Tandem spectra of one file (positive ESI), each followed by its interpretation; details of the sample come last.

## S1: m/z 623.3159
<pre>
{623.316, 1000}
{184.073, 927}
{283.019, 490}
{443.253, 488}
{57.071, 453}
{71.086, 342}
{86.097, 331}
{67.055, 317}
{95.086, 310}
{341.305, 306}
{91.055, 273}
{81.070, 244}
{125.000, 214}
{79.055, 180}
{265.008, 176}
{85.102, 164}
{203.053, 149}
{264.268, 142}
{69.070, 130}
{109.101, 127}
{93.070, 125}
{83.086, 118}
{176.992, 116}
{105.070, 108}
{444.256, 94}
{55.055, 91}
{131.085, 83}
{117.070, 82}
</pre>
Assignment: Candidate ion formulas, none certain: C31H47N2O11+ 0.35. Neutral losses: C6H12O6 to 443.253. Small ions: 131.085 C10H11+, 117.070 C9H9+, 109.101 C8H13+, 105.070 C8H9+, 95.086 C7H11+, 93.070 C7H9+, 91.055 C7H7+, 86.097 C5H12N+, 85.102 C6H13+, 83.086 C6H11+, 81.070 C6H9+, 79.055 C6H7+, 71.086 C5H11+, 69.070 C5H9+, 67.055 C5H7+, 57.071 C4H9+, 55.055 C4H7+. Possible markers: 91.055 (benzyl or tropylium). Retention 335 s.

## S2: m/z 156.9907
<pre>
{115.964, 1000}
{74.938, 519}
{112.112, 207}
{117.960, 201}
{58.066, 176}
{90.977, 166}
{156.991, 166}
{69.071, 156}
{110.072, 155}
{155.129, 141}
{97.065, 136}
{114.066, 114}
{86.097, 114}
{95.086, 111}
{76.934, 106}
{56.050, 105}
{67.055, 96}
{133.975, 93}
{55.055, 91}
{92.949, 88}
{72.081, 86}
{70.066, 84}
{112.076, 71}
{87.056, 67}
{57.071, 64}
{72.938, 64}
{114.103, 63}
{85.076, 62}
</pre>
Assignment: Likely inorganic or metal-containing ion. This scan alone may not settle the call. Retention 336 s.

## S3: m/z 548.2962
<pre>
{104.107, 1000} "C5H14NO+"
{548.296, 408} "C24H48NNaO9P+ precursor"
{461.265, 381} "C21H43NaO7P+"
{86.097, 374} "C5H12N+"
{184.073, 294}
{487.280, 271} "C23H45NaO7P+"
{341.305, 230} "C21H41O3+"
{120.966, 226}
{207.998, 223} "C3H8NNaO6P+"
{57.071, 213} "C4H9+"
{443.252, 160}
{546.356, 147}
{71.086, 145} "C5H11+"
{81.071, 137} "C6H9+"
{95.086, 135} "C7H11+"
{67.055, 128} "C5H7+"
{146.982, 108} "C2H5NaO4P+"
{195.003, 103} "C3H9NaO6P+"
{488.287, 97}
{85.102, 81} "C6H13+"
{462.266, 78}
{505.233, 75}
{69.070, 74} "C5H9+"
{125.000, 73}
{93.070, 73} "C7H9+"
{60.081, 72} "C3H10N+"
{176.992, 70}
{91.055, 66} "C7H7+"
</pre>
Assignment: Tentatively the lipid LPS 18:0 (C24H48NO9P, [M+Na]+). Retention 337 s.

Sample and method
Organism: Mus musculus
Acquired on: Q Exactive
Study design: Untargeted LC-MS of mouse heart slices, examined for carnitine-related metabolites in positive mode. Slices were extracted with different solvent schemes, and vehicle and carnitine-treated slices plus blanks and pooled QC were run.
Method: C8 column, positive mode, Q Exactive
Extract: methanol-water (1:1)
Latitude and longitude as deposited: 35.19 N, 97.44 W
Material: heart slices
Title: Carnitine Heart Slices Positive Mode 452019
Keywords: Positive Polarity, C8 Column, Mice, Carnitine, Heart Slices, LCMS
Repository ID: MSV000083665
